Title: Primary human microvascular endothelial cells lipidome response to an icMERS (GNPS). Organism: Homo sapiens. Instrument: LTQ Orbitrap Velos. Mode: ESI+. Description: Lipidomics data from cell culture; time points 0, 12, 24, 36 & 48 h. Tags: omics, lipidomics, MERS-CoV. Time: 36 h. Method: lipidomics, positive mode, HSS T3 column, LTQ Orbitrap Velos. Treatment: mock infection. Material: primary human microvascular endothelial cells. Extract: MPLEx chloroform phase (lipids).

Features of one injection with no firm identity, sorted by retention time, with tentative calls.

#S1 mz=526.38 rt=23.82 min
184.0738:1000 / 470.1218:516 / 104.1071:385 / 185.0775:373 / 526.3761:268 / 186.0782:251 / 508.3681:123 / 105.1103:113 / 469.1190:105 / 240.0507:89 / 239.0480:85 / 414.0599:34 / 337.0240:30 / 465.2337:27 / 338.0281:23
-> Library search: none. Formula: undetermined. Low-mass fragments fit 104.1071 C5H14NO+.

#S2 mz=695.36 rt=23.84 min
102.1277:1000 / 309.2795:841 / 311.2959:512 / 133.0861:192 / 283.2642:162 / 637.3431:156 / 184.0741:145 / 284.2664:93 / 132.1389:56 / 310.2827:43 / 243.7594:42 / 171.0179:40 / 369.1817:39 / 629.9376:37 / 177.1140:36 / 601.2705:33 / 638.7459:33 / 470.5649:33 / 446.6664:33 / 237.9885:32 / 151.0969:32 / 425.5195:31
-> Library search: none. Formula: undetermined. Low-mass fragments fit 132.1389 C7H18NO+, 102.1277 C6H16N+.

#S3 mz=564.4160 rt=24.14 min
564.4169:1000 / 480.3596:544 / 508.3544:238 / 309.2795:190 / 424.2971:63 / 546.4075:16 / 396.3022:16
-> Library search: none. Formula: undetermined.

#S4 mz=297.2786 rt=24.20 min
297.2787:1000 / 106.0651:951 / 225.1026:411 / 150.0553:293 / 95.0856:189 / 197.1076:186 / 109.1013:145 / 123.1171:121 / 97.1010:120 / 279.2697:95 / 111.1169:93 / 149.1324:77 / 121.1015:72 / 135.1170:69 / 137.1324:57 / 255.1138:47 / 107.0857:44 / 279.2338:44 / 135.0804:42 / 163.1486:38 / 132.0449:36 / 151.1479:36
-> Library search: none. Formula: undetermined. Low-mass fragments fit 137.1324 C10H17+, 123.1171 C9H15+, 111.1169 C8H15+, 109.1013 C8H13+, 97.1010 C7H13+, 95.0856 C7H11+.

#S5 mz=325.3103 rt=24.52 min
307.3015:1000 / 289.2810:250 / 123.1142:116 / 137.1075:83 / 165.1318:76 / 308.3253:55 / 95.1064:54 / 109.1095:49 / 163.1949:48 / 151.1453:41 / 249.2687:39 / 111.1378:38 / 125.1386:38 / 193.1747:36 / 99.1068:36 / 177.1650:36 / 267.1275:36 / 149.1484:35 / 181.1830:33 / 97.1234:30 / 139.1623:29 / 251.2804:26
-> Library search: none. Formula: undetermined.

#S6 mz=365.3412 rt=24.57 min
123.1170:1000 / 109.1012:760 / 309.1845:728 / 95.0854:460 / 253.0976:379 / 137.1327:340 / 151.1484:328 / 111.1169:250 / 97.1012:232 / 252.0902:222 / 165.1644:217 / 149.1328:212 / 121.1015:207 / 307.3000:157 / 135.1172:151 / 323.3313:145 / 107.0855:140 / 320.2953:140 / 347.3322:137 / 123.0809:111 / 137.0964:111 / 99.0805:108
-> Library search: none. Formula: undetermined. Low-mass fragments fit 165.1644 C12H21+, 151.1484 C11H19+, 149.1328 C11H17+, 137.1327 C10H17+, 137.0964 C9H13O+, 135.1172 C10H15+, 123.1170 C9H15+, 123.0809 C8H11O+, 121.1015 C9H13+, 111.1169 C8H15+, 109.1012 C8H13+, 107.0855 C8H11+, 97.1012 C7H13+, 95.0854 C7H11+.

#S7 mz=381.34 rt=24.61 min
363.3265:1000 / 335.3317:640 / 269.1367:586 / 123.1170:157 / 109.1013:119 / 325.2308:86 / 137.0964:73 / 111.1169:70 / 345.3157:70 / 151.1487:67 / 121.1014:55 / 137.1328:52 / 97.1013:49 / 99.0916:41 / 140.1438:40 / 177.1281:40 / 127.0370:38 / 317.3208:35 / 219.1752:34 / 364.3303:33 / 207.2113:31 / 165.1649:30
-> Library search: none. Formula: undetermined. Low-mass fragments fit 151.1487 C11H19+, 137.1328 C10H17+, 137.0964 C9H13O+, 123.1170 C9H15+, 121.1014 C9H13+, 111.1169 C8H15+, 109.1013 C8H13+.

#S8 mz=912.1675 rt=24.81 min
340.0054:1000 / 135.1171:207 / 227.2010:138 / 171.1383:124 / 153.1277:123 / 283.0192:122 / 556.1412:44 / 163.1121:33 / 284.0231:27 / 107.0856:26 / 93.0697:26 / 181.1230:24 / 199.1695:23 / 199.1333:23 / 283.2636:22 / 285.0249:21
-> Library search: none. Formula: undetermined. Low-mass fragments fit 153.1277 C10H17O+, 135.1171 C10H15+.

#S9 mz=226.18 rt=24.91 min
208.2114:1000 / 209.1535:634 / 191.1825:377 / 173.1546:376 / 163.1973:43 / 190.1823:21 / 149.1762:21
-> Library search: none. Formula: undetermined. Low-mass fragments fit 173.1546 C10H21O2+.

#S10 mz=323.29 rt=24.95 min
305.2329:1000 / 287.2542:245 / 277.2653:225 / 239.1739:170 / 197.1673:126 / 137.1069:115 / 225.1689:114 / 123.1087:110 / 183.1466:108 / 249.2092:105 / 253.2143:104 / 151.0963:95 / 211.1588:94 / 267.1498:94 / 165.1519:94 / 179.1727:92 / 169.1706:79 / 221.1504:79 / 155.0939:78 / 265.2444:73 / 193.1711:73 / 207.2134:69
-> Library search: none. Formula: undetermined.

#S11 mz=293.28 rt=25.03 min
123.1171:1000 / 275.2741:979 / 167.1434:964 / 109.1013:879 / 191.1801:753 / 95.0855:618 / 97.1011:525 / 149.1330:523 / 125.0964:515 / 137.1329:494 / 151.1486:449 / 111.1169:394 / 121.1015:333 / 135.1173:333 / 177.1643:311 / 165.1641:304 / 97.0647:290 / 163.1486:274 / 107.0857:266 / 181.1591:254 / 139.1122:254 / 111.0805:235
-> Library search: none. Formula: undetermined.

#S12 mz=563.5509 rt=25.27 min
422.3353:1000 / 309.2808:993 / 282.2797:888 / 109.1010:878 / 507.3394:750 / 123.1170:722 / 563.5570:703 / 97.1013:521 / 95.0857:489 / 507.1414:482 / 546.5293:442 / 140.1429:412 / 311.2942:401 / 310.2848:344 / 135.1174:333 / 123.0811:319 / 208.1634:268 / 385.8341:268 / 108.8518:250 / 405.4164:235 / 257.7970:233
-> Possibly a dimer of the ion at 282.2797. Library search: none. Formula: undetermined. Low-mass fragments fit 140.1429 C9H18N+, 135.1174 C10H15+, 123.1170 C9H15+, 123.0811 C8H11O+, 109.1010 C8H13+, 97.1013 C7H13+, 95.0857 C7H11+.

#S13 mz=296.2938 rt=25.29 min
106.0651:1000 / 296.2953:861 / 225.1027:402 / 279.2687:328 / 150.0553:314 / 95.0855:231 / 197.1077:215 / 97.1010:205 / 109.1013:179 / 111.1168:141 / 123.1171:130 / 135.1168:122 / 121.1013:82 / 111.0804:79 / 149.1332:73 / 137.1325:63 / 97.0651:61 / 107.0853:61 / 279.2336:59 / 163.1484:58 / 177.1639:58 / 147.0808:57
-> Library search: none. Formula: undetermined. Low-mass fragments fit 137.1325 C10H17+, 123.1171 C9H15+, 111.1168 C8H15+, 109.1013 C8H13+, 97.1010 C7H13+, 97.0651 C6H9O+, 95.0855 C7H11+.

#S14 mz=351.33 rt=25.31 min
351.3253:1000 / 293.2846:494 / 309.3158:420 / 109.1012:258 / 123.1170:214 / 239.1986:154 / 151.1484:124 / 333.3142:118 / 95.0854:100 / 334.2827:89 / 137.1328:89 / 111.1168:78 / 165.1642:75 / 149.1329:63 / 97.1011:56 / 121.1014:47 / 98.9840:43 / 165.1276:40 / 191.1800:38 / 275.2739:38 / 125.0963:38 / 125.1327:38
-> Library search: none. Formula: undetermined. Low-mass fragments fit 151.1484 C11H19+, 149.1329 C11H17+, 137.1328 C10H17+, 125.1327 C9H17+, 123.1170 C9H15+, 121.1014 C9H13+, 111.1168 C8H15+, 109.1012 C8H13+, 97.1011 C7H13+, 95.0854 C7H11+.

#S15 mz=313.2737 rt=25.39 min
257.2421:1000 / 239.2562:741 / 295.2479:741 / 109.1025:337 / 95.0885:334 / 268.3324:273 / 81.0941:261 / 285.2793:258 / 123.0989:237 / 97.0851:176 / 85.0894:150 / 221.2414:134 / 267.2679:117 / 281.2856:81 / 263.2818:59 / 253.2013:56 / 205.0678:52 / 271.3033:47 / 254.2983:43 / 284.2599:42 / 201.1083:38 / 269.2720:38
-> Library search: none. Formula: undetermined.

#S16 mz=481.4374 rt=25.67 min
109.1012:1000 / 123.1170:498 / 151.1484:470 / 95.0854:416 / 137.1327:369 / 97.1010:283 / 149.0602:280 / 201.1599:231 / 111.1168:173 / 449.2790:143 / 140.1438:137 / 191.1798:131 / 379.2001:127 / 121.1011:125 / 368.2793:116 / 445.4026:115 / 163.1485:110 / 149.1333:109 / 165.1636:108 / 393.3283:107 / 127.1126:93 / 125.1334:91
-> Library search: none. Formula: undetermined. Low-mass fragments fit 165.1636 C12H21+, 163.1485 C12H19+, 151.1484 C11H19+, 149.1333 C11H17+, 140.1438 C9H18N+, 137.1327 C10H17+, 127.1126 C8H15O+, 125.1334 C9H17+, 123.1170 C9H15+, 121.1011 C9H13+, 111.1168 C8H15+, 109.1012 C8H13+, 97.1010 C7H13+, 95.0854 C7H11+.

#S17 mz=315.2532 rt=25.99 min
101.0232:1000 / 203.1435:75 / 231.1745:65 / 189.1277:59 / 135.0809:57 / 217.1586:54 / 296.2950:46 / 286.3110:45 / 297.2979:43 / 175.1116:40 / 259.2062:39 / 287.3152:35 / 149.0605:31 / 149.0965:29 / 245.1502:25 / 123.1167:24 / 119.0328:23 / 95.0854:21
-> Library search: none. Formula: undetermined. Low-mass fragments fit 101.0232 C4H5O3+.

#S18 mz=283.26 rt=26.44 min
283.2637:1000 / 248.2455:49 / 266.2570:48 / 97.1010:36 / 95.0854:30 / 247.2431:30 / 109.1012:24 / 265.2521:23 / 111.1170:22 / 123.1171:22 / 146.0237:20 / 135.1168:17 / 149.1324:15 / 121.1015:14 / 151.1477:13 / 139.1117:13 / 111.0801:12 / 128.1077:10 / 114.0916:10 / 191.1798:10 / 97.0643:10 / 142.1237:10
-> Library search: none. Formula: undetermined.

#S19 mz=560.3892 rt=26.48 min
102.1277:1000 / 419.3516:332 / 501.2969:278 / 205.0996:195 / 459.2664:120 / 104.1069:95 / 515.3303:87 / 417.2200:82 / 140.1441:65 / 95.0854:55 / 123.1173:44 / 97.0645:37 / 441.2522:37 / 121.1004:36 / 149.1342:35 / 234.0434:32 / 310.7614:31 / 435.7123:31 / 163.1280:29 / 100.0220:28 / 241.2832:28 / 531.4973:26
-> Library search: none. Formula: undetermined. Low-mass fragments fit 140.1441 C9H18N+, 104.1069 C5H14NO+, 102.1277 C6H16N+, 95.0854 C7H11+.

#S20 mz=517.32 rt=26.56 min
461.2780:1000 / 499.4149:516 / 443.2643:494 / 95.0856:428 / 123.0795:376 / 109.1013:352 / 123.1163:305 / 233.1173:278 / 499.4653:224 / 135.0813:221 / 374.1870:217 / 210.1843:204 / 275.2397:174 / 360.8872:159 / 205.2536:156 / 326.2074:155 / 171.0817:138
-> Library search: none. Formula: undetermined. Low-mass fragments fit 135.0813 C9H11O+, 123.1163 C9H15+, 109.1013 C8H13+, 95.0856 C7H11+.

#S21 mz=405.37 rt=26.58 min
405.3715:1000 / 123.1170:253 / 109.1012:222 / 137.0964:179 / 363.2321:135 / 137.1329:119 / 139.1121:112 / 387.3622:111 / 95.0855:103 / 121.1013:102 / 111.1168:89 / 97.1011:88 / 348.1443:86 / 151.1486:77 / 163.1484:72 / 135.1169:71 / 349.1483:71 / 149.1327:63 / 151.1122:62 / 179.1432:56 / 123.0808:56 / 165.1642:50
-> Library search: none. Formula: undetermined. Low-mass fragments fit 165.1642 C12H21+, 163.1484 C12H19+, 151.1486 C11H19+, 151.1122 C10H15O+, 149.1327 C11H17+, 139.1121 C9H15O+, 137.1329 C10H17+, 137.0964 C9H13O+, 135.1169 C10H15+, 123.1170 C9H15+, 123.0808 C8H11O+, 121.1013 C9H13+, 111.1168 C8H15+, 109.1012 C8H13+, 97.1011 C7H13+, 95.0855 C7H11+.

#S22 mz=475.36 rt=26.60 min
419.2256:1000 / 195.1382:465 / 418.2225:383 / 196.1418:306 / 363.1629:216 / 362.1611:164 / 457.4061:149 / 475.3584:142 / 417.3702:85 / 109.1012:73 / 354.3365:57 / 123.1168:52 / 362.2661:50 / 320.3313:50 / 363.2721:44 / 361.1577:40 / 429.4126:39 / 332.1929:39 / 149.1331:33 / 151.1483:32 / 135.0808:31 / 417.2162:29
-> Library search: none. Formula: undetermined. Low-mass fragments fit 123.1168 C9H15+, 109.1012 C8H13+.
